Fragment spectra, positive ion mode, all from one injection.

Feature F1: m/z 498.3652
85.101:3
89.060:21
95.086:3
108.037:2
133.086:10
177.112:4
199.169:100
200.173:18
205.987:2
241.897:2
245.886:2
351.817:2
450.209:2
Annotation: [M+NH4]+ of C24H48O9, probably CCCCCCCCCC(=O)OCCOCCOCCOCCOCCOCCOCCO. Elutes at 46 s.
Fragment ions: m/z 89.060 C4H9O2+; m/z 133.086 C6H13O3+; m/z 177.112 C8H17O4+; m/z 199.169 C12H23O2+
Possible structures for C24H48O9 [M+NH4]+ (probability): CCCCCCCCCC(=O)OCCOCCOCCOCCOCCOCCOCCO (71%); none of these (29%)

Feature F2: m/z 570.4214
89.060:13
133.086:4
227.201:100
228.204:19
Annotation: [M+NH4]+ of C28H56O10; probably CCCCCCCCCCCC(=O)OCCOCCOCCOCCOCCOCCOCCOCCO or a near isomer. Elutes at 46 s.
Fragment ions: m/z 89.060 C4H9O2+; m/z 133.086 C6H13O3+; m/z 227.201 C14H27O2+
Possible structures for C28H56O10 [M+NH4]+ (probability): CCCCCCCCCCCC(=O)OCCOCCOCCOCCOCCOCCOCCOCCO (76%); none of these (24%)

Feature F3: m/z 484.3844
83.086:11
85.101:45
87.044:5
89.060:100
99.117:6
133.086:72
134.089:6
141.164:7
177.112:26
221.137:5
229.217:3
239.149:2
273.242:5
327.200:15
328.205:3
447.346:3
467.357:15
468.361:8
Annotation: [M+NH4]+ of C24H50O8; a weak lead is CCCCCCCCCCOCCOCCOCCOCCOCCOCCOCCO or something close to it. Elutes at 47 s.
Fragment ions: m/z 83.086 C6H11+; m/z 85.101 C6H13+; m/z 87.044 C4H7O2+; m/z 89.060 C4H9O2+; m/z 99.117 C7H15+; m/z 133.086 C6H13O3+; m/z 141.164 C10H21+; m/z 177.112 C8H17O4+; m/z 327.200 C14H31O8+; m/z 467.357 C24H51O8+
Possible structures for C24H50O8 [M+NH4]+ (probability): CCCCCCCCCCOCCOCCOCCOCCOCCOCCOCCO (65%); none of these (35%)

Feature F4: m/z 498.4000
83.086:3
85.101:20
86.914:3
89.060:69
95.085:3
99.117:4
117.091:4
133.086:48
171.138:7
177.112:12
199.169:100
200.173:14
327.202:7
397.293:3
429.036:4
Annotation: Best ion formula, uncertain: C25H56NO8+. Elutes at 47 s.
Fragment ions: m/z 85.101 C6H13+; m/z 89.060 C4H9O2+; m/z 99.117 C7H15+; m/z 117.091 C6H13O2+; m/z 133.086 C6H13O3+; m/z 171.138 C10H19O2+; m/z 177.112 C8H17O4+; m/z 199.169 C12H23O2+; m/z 327.202 C14H31O8+

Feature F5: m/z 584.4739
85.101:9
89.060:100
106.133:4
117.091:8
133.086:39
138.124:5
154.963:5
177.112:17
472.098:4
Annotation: [M+NH4]+ of C30H62O9; a weak lead is CCCCCCCCCCCCCCOCCOCCOCCOCCOCCOCCOCCOCCO or something close to it. Elutes at 49 s.
Fragment ions: m/z 85.101 C6H13+; m/z 89.060 C4H9O2+; m/z 117.091 C6H13O2+; m/z 133.086 C6H13O3+; m/z 177.112 C8H17O4+
Possible structures for C30H62O9 [M+NH4]+ (probability): CCCCCCCCCCCCCCOCCOCCOCCOCCOCCOCCOCCOCCO (58%); none of these (42%)

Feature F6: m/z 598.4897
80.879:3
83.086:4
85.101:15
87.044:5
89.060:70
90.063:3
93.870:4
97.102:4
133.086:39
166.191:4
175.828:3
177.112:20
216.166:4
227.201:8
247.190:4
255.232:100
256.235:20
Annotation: Ion C31H68NO9+, likely [M+NH4]+ of C31H64O9; structure open. Elutes at 50 s.
Fragment ions: m/z 85.101 C6H13+; m/z 87.044 C4H7O2+; m/z 97.102 C7H13+; m/z 227.201 C14H27O2+; m/z 247.190 C13H27O4+; m/z 255.232 C16H31O2+
Possible structures for C31H64O9 [M+NH4]+ (probability): CCCCCCCCCCCCCCCOCCOCCOCCOCCOCCOCCOCCOCCO (39%); CCCCCCCCCCCCOCCOCCOCCOCCOCCOCCOCCOCCOC(C)C (4%); none of these (57%)

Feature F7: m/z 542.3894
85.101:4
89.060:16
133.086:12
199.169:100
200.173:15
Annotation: [M+NH4]+ of C26H52O10, probably CCCCCCCCCC(=O)OCCOCCOCCOCCOCCOCCOCCOCCO. Elutes at 50 s.
Fragment ions: m/z 89.060 C4H9O2+; m/z 133.086 C6H13O3+; m/z 199.169 C12H23O2+
Possible structures for C26H52O10 [M+NH4]+ (probability): CCCCCCCCCC(=O)OCCOCCOCCOCCOCCOCCOCCOCCO (71%); none of these (29%)

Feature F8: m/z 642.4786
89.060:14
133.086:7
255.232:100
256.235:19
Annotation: [M+NH4]+ of C32H64O11; a weak lead is CCCCCCCCCCCCCC(=O)OCCOCCOCCOCCOCCOCCOCCOCCOCCO or something close to it. Elutes at 51 s.
Fragment ions: m/z 89.060 C4H9O2+; m/z 133.086 C6H13O3+; m/z 255.232 C16H31O2+
Possible structures for C32H64O11 [M+NH4]+ (probability): CCCCCCCCCCCCCC(=O)OCCOCCOCCOCCOCCOCCOCCOCCOCCO (68%); none of these (32%)

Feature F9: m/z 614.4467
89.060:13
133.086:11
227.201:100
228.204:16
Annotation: [M+NH4]+ of C30H60O11; probably CCCCCCCCCCCC(=O)OCCOCCOCCOCCOCCOCCOCCOCCOCCO or a near isomer. Elutes at 51 s.
Fragment ions: m/z 89.060 C4H9O2+; m/z 133.086 C6H13O3+; m/z 227.201 C14H27O2+
Possible structures for C30H60O11 [M+NH4]+ (probability): CCCCCCCCCCCC(=O)OCCOCCOCCOCCOCCOCCOCCOCCOCCO (72%); none of these (28%)

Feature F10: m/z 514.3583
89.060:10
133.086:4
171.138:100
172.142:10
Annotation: [M+NH4]+ of C24H48O10; best candidate, uncertain: CCCCCCCC(=O)OCCOCCOCCOCCOCCOCCOCCOCCO. Elutes at 51 s.
Fragment ions: m/z 89.060 C4H9O2+; m/z 171.138 C10H19O2+
Possible structures for C24H48O10 [M+NH4]+ (probability): CCCCCCCC(=O)OCCOCCOCCOCCOCCOCCOCCOCCO (70%); none of these (30%)

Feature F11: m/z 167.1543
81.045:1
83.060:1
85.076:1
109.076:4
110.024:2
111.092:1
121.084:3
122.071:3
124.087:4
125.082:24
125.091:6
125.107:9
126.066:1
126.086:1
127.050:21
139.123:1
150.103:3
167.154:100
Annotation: Ion formula C10H19N2+; adduct and structure open. A better scan would help confirm this. Elutes at 52 s.

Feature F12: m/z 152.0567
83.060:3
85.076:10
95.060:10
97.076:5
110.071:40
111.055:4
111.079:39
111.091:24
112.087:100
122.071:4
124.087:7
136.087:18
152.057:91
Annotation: Best ion formula, uncertain: C5H6N5O+. This spectrum alone may not be enough to confirm it. Much of the strong signal is not assigned to this ion. Elutes at 52 s.

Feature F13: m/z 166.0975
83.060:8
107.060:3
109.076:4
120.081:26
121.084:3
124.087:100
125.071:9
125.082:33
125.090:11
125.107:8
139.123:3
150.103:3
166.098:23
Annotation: Ion C8H12N3O+, likely [M+H]+ of C8H11N3O; structure open. Elutes at 52 s.
Fragment ions: m/z 83.060 C4H7N2+; m/z 109.076 C6H9N2+; m/z 124.087 C6H10N3+; m/z 125.071 C6H9N2O+; m/z 166.098 precursor
Possible structures for C8H11N3O [M+H]+ (probability): N-(2,5-dimethylpyrimidin-4-yl)acetamide, CC(=O)Nc1nc(C)ncc1C (in silico) (9%); CC(=O)Nc1cnc(C)nc1C (in silico) (4%); CC(=O)Nc1nc(C)cnc1C (in silico) (4%); none of these (83%)

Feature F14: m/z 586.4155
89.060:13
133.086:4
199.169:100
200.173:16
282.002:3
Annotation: [M+NH4]+ of C28H56O11, probably CCCCCCCCCC(=O)OCCOCCOCCOCCOCCOCCOCCOCCOCCO. Elutes at 56 s.
Fragment ions: m/z 89.060 C4H9O2+; m/z 133.086 C6H13O3+; m/z 199.169 C12H23O2+
Possible structures for C28H56O11 [M+NH4]+ (probability): CCCCCCCCCC(=O)OCCOCCOCCOCCOCCOCCOCCOCCOCCO (72%); none of these (28%)

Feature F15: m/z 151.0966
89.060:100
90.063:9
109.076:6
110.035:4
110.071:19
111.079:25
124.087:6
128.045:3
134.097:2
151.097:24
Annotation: [M+H]+ of C6H14O4, probably Triethylene glycol, OCCOCCOCCO. Elutes at 57 s.
Fragment ions: m/z 89.060 C4H9O2+; m/z 151.097 precursor
Possible structures for C6H14O4 [M+H]+ (probability): Triethylene glycol, OCCOCCOCCO (76%); none of these (24%)

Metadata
Acquired on: Q Exactive
Study design: Sputum methanol extracts from cystic fibrosis patients treated with tobramycin were analysed by HILIC LC-MS/MS to detect tobramycin and its metabolites. Some patients had Aspergillus reads in oxygen experiments and others did not. Each patient has five replicate injections.
Run type: pooled QC
Method: HILIC positive DDA Q Exactive
Title: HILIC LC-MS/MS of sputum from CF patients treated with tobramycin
Tags: Cystic fibrosis, HILIC, Sputum
Repository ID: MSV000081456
